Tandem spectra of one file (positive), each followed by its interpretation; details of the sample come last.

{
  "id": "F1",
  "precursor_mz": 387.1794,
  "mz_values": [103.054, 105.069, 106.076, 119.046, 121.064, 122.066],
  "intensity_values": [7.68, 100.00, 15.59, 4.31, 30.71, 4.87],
  "ion": ["C8H7+", "C8H9+", "", "", "C8H9O+", ""]
}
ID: Likely formula C22H26O6 ([M+H]+, ion C22H27O6+). This scan alone may not settle the call. Confidence 0.86. Retention time: 5.3 min.
Ranked candidates for C22H26O6 [M+H]+: 33% Cc1ccc(C2OC3COC(c4ccc(C)cc4)OC3C(C(O)CO)O2)cc1 | 10% Cc1ccc(C2OCC(C(O)C(O)C3COC(c4ccc(C)cc4)O3)O2)cc1 | 5% Cc1ccc(C2OC3COC(c4ccccc4C)OC3C(C(O)CO)O2)cc1 | 4% Cc1cccc(C2OC3COC(c4cccc(C)c4)OC3C(C(O)CO)O2)c1 | 3% Cc1ccccc1C1OC2COC(c3ccccc3C)OC2C(C(O)CO)O1 | 45% none of these

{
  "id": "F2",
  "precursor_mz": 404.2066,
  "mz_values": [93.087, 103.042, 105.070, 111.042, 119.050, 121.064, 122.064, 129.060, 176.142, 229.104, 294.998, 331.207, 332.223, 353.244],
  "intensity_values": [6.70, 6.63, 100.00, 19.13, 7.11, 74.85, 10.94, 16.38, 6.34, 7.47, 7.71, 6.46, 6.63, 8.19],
  "ion": ["", "", "C8H9+", "C4H5N3O+•", "C8H7O+", "C8H9O+", "", "", "", "", "", "", "", ""]
}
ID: Tentative composition C23H26N5O2+. Confidence 0.66. Retention time: 5.3 min.
Ranked candidates for C23H27N5O3 [M+H-H2O]+: 30% Prazobind, COc1cc2nc(N3CCN(C(=O)C4=CC5C=CC4CC5)CC3)nc(N)c2cc1OC | 70% none of these

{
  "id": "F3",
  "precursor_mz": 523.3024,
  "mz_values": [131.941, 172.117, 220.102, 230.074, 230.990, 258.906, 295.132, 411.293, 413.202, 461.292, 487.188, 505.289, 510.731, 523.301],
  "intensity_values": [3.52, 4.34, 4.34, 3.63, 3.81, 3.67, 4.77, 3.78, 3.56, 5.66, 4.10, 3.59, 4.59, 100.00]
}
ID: Tentative composition C30H44NaO6+. Retention time: 5.6 min.

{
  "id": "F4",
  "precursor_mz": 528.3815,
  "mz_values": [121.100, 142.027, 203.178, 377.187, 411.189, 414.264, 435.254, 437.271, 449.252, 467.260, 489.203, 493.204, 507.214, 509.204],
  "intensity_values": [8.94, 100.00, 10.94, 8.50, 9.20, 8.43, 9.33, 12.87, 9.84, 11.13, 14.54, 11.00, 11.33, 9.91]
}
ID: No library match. Formula: undetermined. Retention time: 6.0 min.

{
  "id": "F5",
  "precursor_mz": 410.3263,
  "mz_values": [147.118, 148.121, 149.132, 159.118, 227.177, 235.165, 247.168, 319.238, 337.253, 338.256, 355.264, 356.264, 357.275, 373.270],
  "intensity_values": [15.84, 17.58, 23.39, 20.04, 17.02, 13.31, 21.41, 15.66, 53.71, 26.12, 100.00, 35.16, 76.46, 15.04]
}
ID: Composition C24H44NO4+; not identified further. This scan alone may not settle the call. Some main peaks are unassigned, so the spectrum may be mixed. Retention time: 6.0 min.

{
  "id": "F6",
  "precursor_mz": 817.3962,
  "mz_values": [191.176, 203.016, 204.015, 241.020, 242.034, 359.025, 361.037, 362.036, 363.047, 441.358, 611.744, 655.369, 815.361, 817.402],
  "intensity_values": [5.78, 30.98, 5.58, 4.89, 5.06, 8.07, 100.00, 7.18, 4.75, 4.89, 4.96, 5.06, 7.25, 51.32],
  "ion": ["", "C5H8NaO7+", "", "", "", "C13H11O12+", "C11H14NaO12+", "", "", "C26H49O5+", "", "", "", "C41H62NaO15+ precursor"]
}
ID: Likely formula C41H62O15 ([M+Na]+, ion C41H62NaO15+). Likely class: Prenol lipids. Confidence 0.79. Retention time: 6.0 min.
Ranked candidates for C41H62O15 [M+Na]+: 44% Betavulgaroside IV, CC1(C)CCC2(C(=O)O)CCC3(C)C(=CCC4C5(C)CCC(OC6OC(C(=O)O)C(O)C(OC(OCC(=O)O)C(O)C(=O)O)C6O)C(C)(C)C5CCC43C)C2C1 | 56% none of these

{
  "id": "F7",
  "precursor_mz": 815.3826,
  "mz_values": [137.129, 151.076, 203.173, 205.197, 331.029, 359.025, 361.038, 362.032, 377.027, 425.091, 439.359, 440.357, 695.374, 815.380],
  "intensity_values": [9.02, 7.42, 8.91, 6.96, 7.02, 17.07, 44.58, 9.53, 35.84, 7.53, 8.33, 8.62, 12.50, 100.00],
  "ion": ["", "C9H11O2+", "", "", "C12H11O11+", "C13H11O12+", "", "", "", "", "", "", "", "C41H60NaO15+ precursor"]
}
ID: Tentative composition C41H60NaO15+. This scan alone may not settle the call. Confidence 0.78. Retention time: 6.1 min.
Ranked candidates for C41H60O15 [M+Na]+: 25% Betavulgaroside II, CC1(C)CCC2(C(=O)O)CCC3(C)C(=CCC4C5(C)CCC(OC6OC(C(=O)O)C7OC(O)(C(=O)O)C(OCC(=O)O)OC7C6O)C(C)(C)C5CCC43C)C2C1 | 75% none of these

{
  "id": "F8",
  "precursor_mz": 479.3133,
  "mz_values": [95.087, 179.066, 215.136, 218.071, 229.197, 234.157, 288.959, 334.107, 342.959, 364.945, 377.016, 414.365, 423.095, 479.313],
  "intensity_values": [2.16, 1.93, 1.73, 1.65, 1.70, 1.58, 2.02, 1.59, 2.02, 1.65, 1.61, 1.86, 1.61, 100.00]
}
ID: Tentative composition C29H44NaO4+. This scan alone may not settle the call. Retention time: 6.4 min.

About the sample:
Species: Mus musculus
MS platform: impact
Method: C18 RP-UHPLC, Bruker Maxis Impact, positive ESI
Material: caecum tissue
Health: colorectal cancer
Extract: methanol-water (1:1)
Dataset: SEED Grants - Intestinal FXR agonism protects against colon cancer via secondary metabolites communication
